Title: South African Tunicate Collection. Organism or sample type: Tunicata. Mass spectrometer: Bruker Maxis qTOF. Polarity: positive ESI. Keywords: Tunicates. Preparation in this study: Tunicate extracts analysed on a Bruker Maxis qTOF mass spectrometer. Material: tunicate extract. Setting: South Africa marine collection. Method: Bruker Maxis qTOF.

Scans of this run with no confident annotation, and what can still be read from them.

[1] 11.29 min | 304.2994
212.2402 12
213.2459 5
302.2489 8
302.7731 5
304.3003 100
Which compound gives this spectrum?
Composition C21H38N+; not identified further.

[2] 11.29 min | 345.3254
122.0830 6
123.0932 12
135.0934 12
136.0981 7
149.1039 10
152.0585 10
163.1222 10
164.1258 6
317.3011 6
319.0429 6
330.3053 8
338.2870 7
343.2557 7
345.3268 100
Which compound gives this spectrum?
Tentative composition C23H41N2+. This ion alone may not settle the call.

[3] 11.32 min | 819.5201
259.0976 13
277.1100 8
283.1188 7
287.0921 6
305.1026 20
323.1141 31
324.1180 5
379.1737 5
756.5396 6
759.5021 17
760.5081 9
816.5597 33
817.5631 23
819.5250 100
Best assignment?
Likely formula C44H76O12 ([M+Na]+, ion C44H76NaO12+). Estimated probability 0.77.
Annotated peaks: m/z 819.5250 C44H76NaO12+ (precursor); m/z 759.5021 C42H72NaO10+ (loss of C2H4O2); m/z 323.1141 C16H19O7+; m/z 287.0921 C16H15O5+; m/z 283.1188 C14H19O6+; m/z 259.0976 C15H15O4+

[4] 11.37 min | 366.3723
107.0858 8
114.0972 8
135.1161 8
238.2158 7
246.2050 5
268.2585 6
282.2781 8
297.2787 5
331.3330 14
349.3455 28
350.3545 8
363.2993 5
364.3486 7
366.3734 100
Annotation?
Tentatively the lipid FA 24:1 amide (C24H47NO, [M+H]+). Estimated probability 0.58.
Annotated peaks: m/z 366.3734 C24H48NO+ (precursor); m/z 349.3455 C24H45O+ (loss of NH3); m/z 282.2781 C18H36NO+ (loss of C6H12); m/z 238.2158 C15H28NO+ (loss of C9H20); m/z 135.1161 C10H15+; m/z 107.0858 C8H11+

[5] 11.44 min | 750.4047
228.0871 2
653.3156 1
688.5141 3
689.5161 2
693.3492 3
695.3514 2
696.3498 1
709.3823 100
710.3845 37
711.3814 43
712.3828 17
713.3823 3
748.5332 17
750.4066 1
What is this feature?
Candidate ion formulas, none certain: C39H60NO13+ (74% of fragment height).

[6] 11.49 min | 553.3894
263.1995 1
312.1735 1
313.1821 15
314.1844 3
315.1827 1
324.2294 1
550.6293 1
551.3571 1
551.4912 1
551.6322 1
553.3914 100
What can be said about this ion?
Tentative composition C30H58NaO5S+. Estimated probability 0.71.
Ranked candidates for C30H58O5S [M+Na]+: Didodecyl 3,3'-sulphinylbispropionate, CCCCCCCCCCCCOC(=O)CC[S+]([O-])CCC(=O)OCCCCCCCCCCCC (37%); something else (63%)

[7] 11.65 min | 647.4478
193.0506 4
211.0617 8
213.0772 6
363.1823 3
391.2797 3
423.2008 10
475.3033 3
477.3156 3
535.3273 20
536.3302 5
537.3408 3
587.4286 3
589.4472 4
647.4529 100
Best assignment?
Precursor loses C2H4O2 to 587.4286. Candidate ion formulas, none certain: C36H64NaO8+ (84% of fragment height).

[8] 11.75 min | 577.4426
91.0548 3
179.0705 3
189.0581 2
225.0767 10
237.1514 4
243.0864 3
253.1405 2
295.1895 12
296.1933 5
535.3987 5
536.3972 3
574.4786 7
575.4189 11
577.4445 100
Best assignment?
Precursor loses C3H6 to 535.3987. Fragments with one fitting formula: 91.0548 C7H7+. Commonly read as 91.0548 (benzyl or tropylium), though other structures fit.
